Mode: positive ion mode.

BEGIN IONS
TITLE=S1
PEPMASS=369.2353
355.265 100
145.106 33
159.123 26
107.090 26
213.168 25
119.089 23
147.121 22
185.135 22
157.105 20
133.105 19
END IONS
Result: No annotation. Retention time: 291 s.

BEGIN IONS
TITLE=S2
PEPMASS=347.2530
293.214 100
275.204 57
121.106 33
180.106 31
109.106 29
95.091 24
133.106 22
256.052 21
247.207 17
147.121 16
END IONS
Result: Unknown. Retention time: 291 s.

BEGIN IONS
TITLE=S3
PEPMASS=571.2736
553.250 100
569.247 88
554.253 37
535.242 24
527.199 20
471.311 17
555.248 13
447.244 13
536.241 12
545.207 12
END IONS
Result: Tentative composition C27H48KO8S+. Another ion of the same compound would help confirm this. Retention time: 301 s.

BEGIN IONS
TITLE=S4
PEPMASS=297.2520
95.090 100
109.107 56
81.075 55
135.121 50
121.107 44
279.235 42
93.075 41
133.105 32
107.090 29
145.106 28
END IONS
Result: No annotation. Retention time: 348 s.

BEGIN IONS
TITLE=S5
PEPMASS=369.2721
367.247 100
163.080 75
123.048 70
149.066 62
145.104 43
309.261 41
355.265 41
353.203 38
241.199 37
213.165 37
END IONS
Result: Unknown. Retention time: 353 s.

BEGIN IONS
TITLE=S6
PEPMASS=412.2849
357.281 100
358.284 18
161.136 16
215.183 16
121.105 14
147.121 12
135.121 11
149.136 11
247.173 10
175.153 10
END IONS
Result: Tentative composition C26H38NO3+. The call may need more than this one scan. Retention time: 375 s.
Fragment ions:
357.281 C24H37O2+ (loss of C2HNO)
247.173 C16H23O2+
215.183 C16H23+

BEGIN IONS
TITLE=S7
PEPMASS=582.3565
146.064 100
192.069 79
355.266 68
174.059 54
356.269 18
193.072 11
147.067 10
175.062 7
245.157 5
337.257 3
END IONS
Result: Tentative composition C30H50N3O6S+. The selected precursor is its M+2 isotope peak. Retention time: 379 s.

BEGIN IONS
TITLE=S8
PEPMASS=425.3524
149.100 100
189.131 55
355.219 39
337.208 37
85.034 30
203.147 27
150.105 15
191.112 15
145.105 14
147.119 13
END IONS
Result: Unknown. Retention time: 409 s.

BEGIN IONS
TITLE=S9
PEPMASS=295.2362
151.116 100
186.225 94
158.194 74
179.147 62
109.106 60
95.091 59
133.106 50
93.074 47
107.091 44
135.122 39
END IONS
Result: Unknown. Retention time: 413 s.

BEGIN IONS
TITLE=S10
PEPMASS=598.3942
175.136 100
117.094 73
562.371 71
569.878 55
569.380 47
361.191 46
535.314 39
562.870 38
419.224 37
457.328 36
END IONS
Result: Precursor loses 2 H2O to 562.371. Retention time: 454 s.

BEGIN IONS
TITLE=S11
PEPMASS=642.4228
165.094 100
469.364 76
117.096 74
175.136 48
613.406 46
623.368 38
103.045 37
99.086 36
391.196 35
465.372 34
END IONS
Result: Unassigned. Retention time: 455 s.

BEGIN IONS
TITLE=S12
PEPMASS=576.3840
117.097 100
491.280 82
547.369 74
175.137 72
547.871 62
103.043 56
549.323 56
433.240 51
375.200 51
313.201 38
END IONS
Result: Not annotated. Retention time: 458 s.

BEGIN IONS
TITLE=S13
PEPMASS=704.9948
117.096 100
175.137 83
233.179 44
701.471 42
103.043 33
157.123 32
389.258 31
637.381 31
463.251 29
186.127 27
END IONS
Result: Candidate ion formulas, none certain: C19H22BrF3KN4O14+ (51% of fragment height). Retention time: 492 s.

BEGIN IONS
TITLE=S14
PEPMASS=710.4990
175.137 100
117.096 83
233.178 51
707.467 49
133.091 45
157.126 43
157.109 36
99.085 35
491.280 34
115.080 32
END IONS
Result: Unassigned. Retention time: 520 s.

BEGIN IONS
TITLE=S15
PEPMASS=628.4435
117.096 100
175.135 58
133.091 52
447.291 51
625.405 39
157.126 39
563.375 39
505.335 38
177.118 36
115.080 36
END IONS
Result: Reads as siloxane background ion. This scan alone may not settle the call. Retention time: 541 s.

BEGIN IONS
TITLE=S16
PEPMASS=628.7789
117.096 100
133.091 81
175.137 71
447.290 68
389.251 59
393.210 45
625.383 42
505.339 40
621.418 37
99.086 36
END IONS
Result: Reads as siloxane background ion. This scan alone may not settle the call. Retention time: 542 s.

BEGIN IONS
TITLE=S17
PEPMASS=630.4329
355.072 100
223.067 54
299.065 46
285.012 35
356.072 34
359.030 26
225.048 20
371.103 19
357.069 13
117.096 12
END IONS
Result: Reads as siloxane background ion. Retention time: 547 s.

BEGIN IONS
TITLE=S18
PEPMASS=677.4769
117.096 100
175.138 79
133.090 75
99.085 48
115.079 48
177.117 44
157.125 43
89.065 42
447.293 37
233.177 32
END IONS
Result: No confident match or formula. Retention time: 549 s.

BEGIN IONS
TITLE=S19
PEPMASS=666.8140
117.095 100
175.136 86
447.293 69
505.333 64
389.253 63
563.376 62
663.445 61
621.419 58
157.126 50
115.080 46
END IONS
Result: Reads as inorganic or metal-containing ion. This scan alone may not settle the call. Retention time: 603 s.

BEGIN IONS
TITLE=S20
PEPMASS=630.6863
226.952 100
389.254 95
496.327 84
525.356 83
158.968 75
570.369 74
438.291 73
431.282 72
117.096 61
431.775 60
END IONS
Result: Reads as inorganic or metal-containing ion. This scan alone may not settle the call. Retention time: 697 s.

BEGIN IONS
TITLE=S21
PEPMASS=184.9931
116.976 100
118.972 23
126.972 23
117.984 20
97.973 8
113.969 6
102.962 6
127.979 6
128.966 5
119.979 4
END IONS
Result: Reads as inorganic or metal-containing ion. Retention time: 745 s.

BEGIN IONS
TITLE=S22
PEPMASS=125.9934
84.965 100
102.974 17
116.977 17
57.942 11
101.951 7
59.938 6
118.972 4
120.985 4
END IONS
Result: Reads as inorganic or metal-containing ion. Retention time: 747 s.

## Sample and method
Species: Mus musculus
Acquired on: impact
Infection phase: post
Health: Chagas disease (infected)
Time: day 24 post-infection
Treatment: Trypanosoma cruzi infection (CL+Luc)
Material: feces
Method: LC-MS C18 positive ESI, maXis Impact
Latitude and longitude as deposited: 32.84 N, 117.26 W
Extract: 50% methanol
